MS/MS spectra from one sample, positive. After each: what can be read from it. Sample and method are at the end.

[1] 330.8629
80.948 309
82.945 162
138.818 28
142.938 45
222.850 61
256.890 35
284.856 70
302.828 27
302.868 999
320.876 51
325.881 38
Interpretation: Likely inorganic or metal-containing ion. It comes off at 0.8 min.

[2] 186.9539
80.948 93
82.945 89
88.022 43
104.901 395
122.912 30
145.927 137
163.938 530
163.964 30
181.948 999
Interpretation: Likely inorganic or metal-containing ion. It comes off at 0.8 min.

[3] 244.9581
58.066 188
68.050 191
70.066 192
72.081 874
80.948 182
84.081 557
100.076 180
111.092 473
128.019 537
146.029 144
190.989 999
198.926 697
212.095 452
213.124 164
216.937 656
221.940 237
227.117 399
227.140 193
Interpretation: Likely inorganic or metal-containing ion. This scan alone may not settle the call. It comes off at 0.8 min.

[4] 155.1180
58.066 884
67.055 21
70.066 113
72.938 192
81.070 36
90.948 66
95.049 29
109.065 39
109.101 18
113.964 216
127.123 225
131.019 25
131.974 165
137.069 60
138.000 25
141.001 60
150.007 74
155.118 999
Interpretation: Losses from the precursor: CO to 127.123. Tentative composition C8H15N2O+. It comes off at 0.8 min.

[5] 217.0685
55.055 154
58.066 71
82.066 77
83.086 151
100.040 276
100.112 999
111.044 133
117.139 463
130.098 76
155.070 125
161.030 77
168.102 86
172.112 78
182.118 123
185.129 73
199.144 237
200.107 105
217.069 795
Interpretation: Small ions: 100.040 C4H6NO2+, 82.066 C5H8N+, 55.055 C4H7+. It comes off at 0.8 min.

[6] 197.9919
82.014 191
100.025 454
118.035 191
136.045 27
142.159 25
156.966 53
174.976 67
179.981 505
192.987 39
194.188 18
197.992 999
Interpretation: Losses from the precursor: H2O to 179.981, SO3 to 118.035. It comes off at 0.8 min.

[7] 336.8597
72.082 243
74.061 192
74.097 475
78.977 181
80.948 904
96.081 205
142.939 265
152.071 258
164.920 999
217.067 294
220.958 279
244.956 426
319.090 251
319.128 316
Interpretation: Likely inorganic or metal-containing ion. This scan alone may not settle the call. It comes off at 0.8 min.

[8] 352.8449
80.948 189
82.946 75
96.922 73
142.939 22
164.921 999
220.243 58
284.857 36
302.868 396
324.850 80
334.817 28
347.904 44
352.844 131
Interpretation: Likely inorganic or metal-containing ion. It comes off at 0.8 min.

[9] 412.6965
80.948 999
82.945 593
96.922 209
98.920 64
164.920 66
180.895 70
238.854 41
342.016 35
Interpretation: Likely inorganic or metal-containing ion. It comes off at 0.7 min.

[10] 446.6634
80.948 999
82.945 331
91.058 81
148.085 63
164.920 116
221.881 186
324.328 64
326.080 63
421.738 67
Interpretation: Likely inorganic or metal-containing ion. It comes off at 0.7 min.

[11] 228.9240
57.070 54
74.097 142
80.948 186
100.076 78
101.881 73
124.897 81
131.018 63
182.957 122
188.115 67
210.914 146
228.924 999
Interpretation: Likely inorganic or metal-containing ion. It comes off at 0.7 min.

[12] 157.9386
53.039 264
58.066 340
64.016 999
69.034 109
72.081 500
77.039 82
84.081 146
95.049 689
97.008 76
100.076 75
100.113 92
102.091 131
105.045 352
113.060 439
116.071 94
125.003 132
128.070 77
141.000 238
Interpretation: Not annotated. It comes off at 0.8 min.

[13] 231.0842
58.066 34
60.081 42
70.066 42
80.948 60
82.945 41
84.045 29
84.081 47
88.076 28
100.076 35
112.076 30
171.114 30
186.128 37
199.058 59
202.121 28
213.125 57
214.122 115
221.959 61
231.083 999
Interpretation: Losses from the precursor: CH4O to 199.058. Small ions: 84.081 C5H10N+, 70.066 C4H8N+, 60.081 C3H10N+. It comes off at 0.8 min.

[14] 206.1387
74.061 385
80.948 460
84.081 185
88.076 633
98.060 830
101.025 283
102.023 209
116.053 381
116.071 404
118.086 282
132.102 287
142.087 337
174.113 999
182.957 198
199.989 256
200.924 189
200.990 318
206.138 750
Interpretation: Losses from the precursor: CH4O to 174.113. Ion C9H20NO4+, likely [M+H]+ of C9H19NO4; structure open. It comes off at 0.8 min.
Structure candidates for C9H19NO4 [M+H]+, most likely first: 4-(dimethylamino)-2-methoxy-6-methyloxane-3,5-diol, COC1OC(C)C(O)C(N(C)C)C1O 17%; none of these 83%

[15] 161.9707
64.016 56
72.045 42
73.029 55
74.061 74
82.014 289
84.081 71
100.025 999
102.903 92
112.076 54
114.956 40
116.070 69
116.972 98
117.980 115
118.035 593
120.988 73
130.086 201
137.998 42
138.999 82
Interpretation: Losses from the precursor: SO3 to 82.014. It comes off at 0.8 min.

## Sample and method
Source given for the study: environmental samples
Mass spectrometer: Q Exactive
Setting: shipboard incubation experiment
Material: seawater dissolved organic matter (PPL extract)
Method: LC-MS/MS positive mode, Q Exactive
Data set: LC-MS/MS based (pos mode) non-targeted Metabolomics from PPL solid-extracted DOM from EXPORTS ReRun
